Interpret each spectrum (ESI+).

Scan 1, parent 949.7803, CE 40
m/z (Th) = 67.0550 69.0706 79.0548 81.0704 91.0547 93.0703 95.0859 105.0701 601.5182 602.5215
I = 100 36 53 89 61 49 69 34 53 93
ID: Fragments with one fitting formula: 105.0701 C8H9+, 95.0859 C7H11+, 93.0703 C7H9+, 91.0547 C7H7+, 81.0704 C6H9+, 79.0548 C6H7+, 69.0706 C5H9+, 67.0550 C5H7+. Often a marker: 91.0547 (benzyl or tropylium); isomers are possible. Formula: undetermined. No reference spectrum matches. The spectrum may be mixed. Retention time: 15.8 min.

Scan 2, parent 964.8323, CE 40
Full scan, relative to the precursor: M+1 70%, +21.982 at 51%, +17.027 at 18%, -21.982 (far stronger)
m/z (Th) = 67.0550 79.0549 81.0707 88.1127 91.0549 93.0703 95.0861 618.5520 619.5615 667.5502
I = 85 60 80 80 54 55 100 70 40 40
ion = [C5H7+] [C6H7+] [C6H9+] - [C7H7+] [C7H9+] [C7H11+] - - -
ID: Best ion formula, uncertain: C62H110NO6+. Retention time: 15.8 min.

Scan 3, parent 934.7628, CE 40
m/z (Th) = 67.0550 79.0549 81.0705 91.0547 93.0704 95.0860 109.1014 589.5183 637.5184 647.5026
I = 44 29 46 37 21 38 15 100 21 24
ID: Fragments with one fitting formula: 109.1014 C8H13+, 95.0860 C7H11+, 93.0704 C7H9+, 91.0547 C7H7+, 81.0705 C6H9+, 79.0549 C6H7+, 67.0550 C5H7+. Often a marker: 91.0547 (benzyl or tropylium); isomers are possible. Formula: undetermined. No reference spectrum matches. The spectrum may be mixed. Retention time: 15.8 min.

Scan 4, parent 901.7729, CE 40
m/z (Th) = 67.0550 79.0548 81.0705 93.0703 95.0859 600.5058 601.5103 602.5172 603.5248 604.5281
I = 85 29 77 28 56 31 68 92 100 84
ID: Fragments with one fitting formula: 95.0859 C7H11+, 93.0703 C7H9+, 81.0705 C6H9+, 79.0548 C6H7+, 67.0550 C5H7+. Formula: undetermined. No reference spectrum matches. The spectrum may be mixed. Retention time: 15.9 min.

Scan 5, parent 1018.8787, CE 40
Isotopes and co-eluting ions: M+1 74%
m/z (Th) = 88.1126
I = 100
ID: Best ion formula, uncertain: C66H116NO6+. Class: Glycerolipids. Retention time: 15.9 min.

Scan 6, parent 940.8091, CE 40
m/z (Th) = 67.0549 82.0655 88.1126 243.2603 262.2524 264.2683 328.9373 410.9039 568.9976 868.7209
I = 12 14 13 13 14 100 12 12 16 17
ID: Best ion formula, uncertain: C60H108NO6+. The selected precursor is its M+2 isotope peak. The spectrum may be mixed. Retention time: 15.8 min.

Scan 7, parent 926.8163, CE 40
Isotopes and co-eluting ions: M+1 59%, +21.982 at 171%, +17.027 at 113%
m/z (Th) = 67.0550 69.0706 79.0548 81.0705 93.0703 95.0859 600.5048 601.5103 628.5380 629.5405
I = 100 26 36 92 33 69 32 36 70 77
ion = [C5H7+] [C5H9+] [C6H7+] [C6H9+] [C7H9+] [C7H11+] - - - -
ID: Best ion formula, uncertain: C57H109NNaO6+. Another ion of the same compound would help confirm this. Retention time: 15.9 min.

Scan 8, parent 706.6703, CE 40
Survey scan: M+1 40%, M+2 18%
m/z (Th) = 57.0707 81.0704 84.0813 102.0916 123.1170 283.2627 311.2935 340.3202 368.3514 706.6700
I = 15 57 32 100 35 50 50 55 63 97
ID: Formula candidates: C45H88NO4+ (98% of fragment height). Assuming C45H88NO4+: fragments: 368.3514 C23H46NO2+, 340.3202 C21H42NO2+, 311.2935 C20H39O2+, 283.2627 C18H35O2+, 123.1170 C9H15+, 81.0704 C6H9+, 57.0707 C4H9+. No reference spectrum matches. Retention time: 15.9 min.

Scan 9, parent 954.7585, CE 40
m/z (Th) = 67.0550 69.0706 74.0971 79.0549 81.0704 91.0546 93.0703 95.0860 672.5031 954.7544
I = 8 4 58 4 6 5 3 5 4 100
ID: Ion formula C61H102NaO6+; adduct and structure open. The selected precursor is its M+1 isotope peak. The spectrum may be mixed. Retention time: 15.9 min.

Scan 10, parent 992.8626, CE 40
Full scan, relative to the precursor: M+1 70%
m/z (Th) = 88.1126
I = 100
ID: Best ion formula, uncertain: C64H114NO6+. Retention time: 15.9 min.

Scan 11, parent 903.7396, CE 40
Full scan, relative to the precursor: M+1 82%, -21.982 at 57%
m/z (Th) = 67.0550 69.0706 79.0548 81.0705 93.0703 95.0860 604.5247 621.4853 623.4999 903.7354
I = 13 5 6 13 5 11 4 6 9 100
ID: Fragments with one fitting formula: 95.0860 C7H11+, 93.0703 C7H9+, 81.0705 C6H9+, 79.0548 C6H7+, 69.0706 C5H9+, 67.0550 C5H7+. Formula: undetermined. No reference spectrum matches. Retention time: 15.9 min.

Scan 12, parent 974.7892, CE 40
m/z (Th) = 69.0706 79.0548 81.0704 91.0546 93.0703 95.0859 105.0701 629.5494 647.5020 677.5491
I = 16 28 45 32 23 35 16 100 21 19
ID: Fragments with one fitting formula: 105.0701 C8H9+, 95.0859 C7H11+, 93.0703 C7H9+, 91.0546 C7H7+, 81.0704 C6H9+, 79.0548 C6H7+, 69.0706 C5H9+. Often a marker: 91.0546 (benzyl or tropylium); isomers are possible. Formula: undetermined. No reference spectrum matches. The spectrum may be mixed. Retention time: 15.9 min.

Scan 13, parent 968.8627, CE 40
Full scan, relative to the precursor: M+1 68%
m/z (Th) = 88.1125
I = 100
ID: Best ion formula, uncertain: C62H114NO6+. Class: Glycerolipids. Retention time: 15.9 min.

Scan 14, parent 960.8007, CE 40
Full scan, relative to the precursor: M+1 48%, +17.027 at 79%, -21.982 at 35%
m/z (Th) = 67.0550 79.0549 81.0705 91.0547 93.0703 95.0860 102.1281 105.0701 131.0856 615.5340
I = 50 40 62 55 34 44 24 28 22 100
ion = [C5H7+] [C6H7+] [C6H9+] [C7H7+] [C7H9+] [C7H11+] - [C8H9+] [C10H11+] [C40H71O4+]
ID: Best ion formula, uncertain: C62H106NO6+. Retention time: 15.8 min.

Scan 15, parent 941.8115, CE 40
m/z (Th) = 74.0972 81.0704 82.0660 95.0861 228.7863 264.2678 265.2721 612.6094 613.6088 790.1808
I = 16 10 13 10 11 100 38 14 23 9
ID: Fragments with one fitting formula: 95.0861 C7H11+, 82.0660 C5H8N+, 81.0704 C6H9+, 74.0972 C4H12N+. Formula: undetermined. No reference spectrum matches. The spectrum may be mixed. Retention time: 15.9 min.

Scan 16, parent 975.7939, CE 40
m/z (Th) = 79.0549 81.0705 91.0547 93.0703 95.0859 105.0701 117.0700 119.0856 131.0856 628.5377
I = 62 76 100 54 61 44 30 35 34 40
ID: Fragments with one fitting formula: 131.0856 C10H11+, 119.0856 C9H11+, 117.0700 C9H9+, 105.0701 C8H9+, 95.0859 C7H11+, 93.0703 C7H9+, 91.0547 C7H7+, 81.0705 C6H9+, 79.0549 C6H7+. Often a marker: 91.0547 (benzyl or tropylium); isomers are possible. Formula: undetermined. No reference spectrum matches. The spectrum may be mixed. Retention time: 15.8 min.

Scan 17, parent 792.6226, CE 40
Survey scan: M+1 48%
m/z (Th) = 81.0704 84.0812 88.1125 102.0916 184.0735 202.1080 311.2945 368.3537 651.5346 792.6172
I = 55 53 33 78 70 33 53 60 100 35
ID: Fragments with one fitting formula: 88.1125 C5H14N+, 84.0812 C5H10N+, 81.0704 C6H9+. Often a marker: 84.0812 (lysine or pipecolate immonium); isomers are possible. Formula: undetermined. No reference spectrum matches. Retention time: 15.8 min.

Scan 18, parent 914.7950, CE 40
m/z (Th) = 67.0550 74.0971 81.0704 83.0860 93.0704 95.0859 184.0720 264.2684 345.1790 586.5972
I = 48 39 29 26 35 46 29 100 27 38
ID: Best ion formula, uncertain: C58H106NO6+. The selected precursor is its M+2 isotope peak. The spectrum may be mixed. Retention time: 15.8 min.

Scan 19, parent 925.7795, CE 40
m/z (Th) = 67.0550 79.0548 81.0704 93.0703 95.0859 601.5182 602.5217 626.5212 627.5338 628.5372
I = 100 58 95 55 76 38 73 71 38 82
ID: Fragments with one fitting formula: 95.0859 C7H11+, 93.0703 C7H9+, 81.0704 C6H9+, 79.0548 C6H7+, 67.0550 C5H7+. Formula: undetermined. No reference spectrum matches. The spectrum may be mixed. Retention time: 15.9 min.

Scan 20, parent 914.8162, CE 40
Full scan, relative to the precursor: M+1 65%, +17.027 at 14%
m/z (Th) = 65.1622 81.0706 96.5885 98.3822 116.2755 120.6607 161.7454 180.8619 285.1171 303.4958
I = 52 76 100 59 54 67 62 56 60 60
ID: Best ion formula, uncertain: C58H108NO6+. Some main peaks are unassigned, so the spectrum may be mixed. Retention time: 15.8 min.

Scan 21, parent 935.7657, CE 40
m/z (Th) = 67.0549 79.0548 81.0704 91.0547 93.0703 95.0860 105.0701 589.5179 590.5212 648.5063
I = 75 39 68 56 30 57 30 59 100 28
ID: Fragments with one fitting formula: 105.0701 C8H9+, 95.0860 C7H11+, 93.0703 C7H9+, 91.0547 C7H7+, 81.0704 C6H9+, 79.0548 C6H7+, 67.0549 C5H7+. Often a marker: 91.0547 (benzyl or tropylium); isomers are possible. Formula: undetermined. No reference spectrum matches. The spectrum may be mixed. Retention time: 15.8 min.

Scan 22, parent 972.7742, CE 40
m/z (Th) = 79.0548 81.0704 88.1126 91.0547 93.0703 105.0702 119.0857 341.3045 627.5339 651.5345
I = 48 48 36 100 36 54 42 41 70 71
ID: Fragments with one fitting formula: 119.0857 C9H11+, 105.0702 C8H9+, 93.0703 C7H9+, 91.0547 C7H7+, 88.1126 C5H14N+, 81.0704 C6H9+, 79.0548 C6H7+. Often a marker: 91.0547 (benzyl or tropylium); isomers are possible. Formula: undetermined. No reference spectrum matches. The spectrum may be mixed. Retention time: 15.9 min.

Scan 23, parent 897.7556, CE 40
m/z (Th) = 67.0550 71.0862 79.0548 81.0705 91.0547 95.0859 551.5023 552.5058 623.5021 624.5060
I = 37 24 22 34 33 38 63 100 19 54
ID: Fragments with one fitting formula: 95.0859 C7H11+, 91.0547 C7H7+, 81.0705 C6H9+, 79.0548 C6H7+, 71.0862 C5H11+, 67.0550 C5H7+. Often a marker: 91.0547 (benzyl or tropylium); isomers are possible. Formula: undetermined. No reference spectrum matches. The spectrum may be mixed. Retention time: 15.9 min.

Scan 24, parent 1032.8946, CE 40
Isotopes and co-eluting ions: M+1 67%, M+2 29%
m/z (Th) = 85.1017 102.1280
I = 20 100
ion = [C6H13+] -
ID: Best ion formula, uncertain: C67H118NO6+. Class: Glycerolipids. Retention time: 15.9 min.

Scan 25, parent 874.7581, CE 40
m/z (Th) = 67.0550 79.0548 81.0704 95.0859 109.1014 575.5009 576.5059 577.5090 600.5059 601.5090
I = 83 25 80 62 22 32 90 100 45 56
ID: Fragments with one fitting formula: 109.1014 C8H13+, 95.0859 C7H11+, 81.0704 C6H9+, 79.0548 C6H7+, 67.0550 C5H7+. Formula: undetermined. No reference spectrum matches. The spectrum may be mixed. Retention time: 15.8 min.

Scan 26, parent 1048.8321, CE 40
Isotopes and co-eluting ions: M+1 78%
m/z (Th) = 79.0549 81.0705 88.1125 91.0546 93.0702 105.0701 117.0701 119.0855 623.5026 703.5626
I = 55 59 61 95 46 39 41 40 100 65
ion = [C6H7+] [C6H9+] - [C7H7+] [C7H9+] [C8H9+] [C9H9+] [C9H11+] [C41H67O4+] -
ID: Best ion formula, uncertain: C69H110NO6+. Retention time: 15.8 min.

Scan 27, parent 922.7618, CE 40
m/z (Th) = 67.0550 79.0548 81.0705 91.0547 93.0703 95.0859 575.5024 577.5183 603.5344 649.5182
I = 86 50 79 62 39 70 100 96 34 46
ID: Fragments with one fitting formula: 95.0859 C7H11+, 93.0703 C7H9+, 91.0547 C7H7+, 81.0705 C6H9+, 79.0548 C6H7+, 67.0550 C5H7+. Often a marker: 91.0547 (benzyl or tropylium); isomers are possible. Formula: undetermined. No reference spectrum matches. The spectrum may be mixed. Retention time: 15.8 min.

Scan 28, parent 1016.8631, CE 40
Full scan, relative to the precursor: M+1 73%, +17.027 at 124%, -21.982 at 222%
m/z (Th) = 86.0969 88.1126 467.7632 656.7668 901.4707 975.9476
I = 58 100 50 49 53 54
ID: Best ion formula, uncertain: C66H114NO6+. Retention time: 15.9 min.

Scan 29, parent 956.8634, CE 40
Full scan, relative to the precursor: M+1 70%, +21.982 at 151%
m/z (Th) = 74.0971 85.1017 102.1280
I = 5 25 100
ion = - [C6H13+] -
ID: Best ion formula, uncertain: C61H114NO6+. Retention time: 15.8 min.

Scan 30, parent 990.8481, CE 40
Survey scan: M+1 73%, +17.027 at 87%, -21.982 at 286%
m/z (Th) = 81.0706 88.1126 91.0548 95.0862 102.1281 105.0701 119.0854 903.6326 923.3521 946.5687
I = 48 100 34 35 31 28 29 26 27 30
ion = [C6H9+] - [C7H7+] [C7H11+] - [C8H9+] [C9H11+] - - -
ID: Best ion formula, uncertain: C64H112NO6+. Class: Glycerolipids. Retention time: 15.9 min.

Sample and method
Organism: Mus musculus
MS platform: Thermo Q Exactive Plus Orbitrap
Sample metadata: method: positive ion mode, reversed phase C18; material: heart; treatment: sham surgery (control); time: 3 days post-surgery; genotype: Fgf21 floxed control (wild type); timepoint: 3 Days
Study: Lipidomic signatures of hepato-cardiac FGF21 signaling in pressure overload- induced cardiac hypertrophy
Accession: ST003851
